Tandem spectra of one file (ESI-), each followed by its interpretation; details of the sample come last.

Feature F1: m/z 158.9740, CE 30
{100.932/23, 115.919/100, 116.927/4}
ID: Likely inorganic or metal-containing ion. Estimated probability 0.80. RT 7.5 min.

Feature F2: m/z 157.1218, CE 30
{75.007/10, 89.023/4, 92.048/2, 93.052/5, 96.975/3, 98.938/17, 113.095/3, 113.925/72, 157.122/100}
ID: No formula scored well. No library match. RT 7.5 min.

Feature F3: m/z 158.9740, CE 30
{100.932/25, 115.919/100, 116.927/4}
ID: Likely inorganic or metal-containing ion. Estimated probability 0.80. RT 7.7 min.

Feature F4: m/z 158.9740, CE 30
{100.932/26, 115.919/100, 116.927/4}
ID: Likely inorganic or metal-containing ion. Estimated probability 0.80. RT 7.5 min.

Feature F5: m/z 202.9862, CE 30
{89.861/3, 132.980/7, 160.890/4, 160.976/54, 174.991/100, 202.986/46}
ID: Mass differences fit CO to 174.991, C2H2O to 160.976. Tentative formulas, best first: C6H4ClN2O4- 0.15. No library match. RT 7.6 min.

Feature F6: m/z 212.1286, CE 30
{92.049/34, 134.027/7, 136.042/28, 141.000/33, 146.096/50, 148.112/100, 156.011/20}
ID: Mass differences fit CH2O2 + H2O to 148.112. Tentative formulas, best first: C11H18NO3- 0.74. If right, neutral C11H19NO3, [M-H]-. If C11H18NO3-: peaks explained: 148.112 C10H14N-, 146.096 C10H12N-, 92.049 C6H6N-. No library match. The spectrum may be mixed. RT 7.5 min.

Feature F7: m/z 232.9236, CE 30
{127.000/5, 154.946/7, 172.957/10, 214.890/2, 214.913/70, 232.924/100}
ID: Likely inorganic or metal-containing ion. Estimated probability 0.80. RT 7.6 min.

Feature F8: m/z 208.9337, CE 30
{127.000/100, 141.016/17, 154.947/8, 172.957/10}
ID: Reads as magnesium adduct ion (MgC3H2O7Cl-). Estimated probability 0.50. RT 7.5 min.

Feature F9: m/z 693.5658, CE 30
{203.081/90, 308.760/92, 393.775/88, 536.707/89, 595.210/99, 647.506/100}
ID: Likely inorganic or metal-containing ion. Estimated probability 0.65. RT 7.6 min.

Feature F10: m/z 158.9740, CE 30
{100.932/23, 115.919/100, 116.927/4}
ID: Likely inorganic or metal-containing ion. Estimated probability 0.80. RT 7.7 min.

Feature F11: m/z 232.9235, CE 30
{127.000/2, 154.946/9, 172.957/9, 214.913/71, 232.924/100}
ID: Likely inorganic or metal-containing ion. Estimated probability 0.80. RT 7.7 min.

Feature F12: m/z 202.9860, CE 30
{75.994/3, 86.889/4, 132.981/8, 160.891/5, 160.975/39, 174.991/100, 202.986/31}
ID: Mass differences fit CO to 174.991, C2H2O to 160.975. Tentative formulas, best first: C6H4ClN2O4- 0.42. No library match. RT 7.6 min.

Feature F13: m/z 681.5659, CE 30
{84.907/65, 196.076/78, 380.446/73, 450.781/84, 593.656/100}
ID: Ion formula probably C41H77O7-. This scan alone may not settle the call. Some main peaks are unassigned, so the spectrum may be mixed. RT 7.6 min.

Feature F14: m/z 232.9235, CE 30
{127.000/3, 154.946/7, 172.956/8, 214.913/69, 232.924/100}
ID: Likely inorganic or metal-containing ion. Estimated probability 0.80. RT 7.6 min.

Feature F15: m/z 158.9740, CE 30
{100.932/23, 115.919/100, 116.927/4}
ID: Likely inorganic or metal-containing ion. Estimated probability 0.80. RT 7.6 min.

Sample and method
Source: Homo sapiens
MS platform: Thermo Q Exactive Plus Orbitrap
Method: CSH, negative mode
Time: time point 8
Material: jejunum lumen supernatant
This injection: factor: Time point 8
Dataset: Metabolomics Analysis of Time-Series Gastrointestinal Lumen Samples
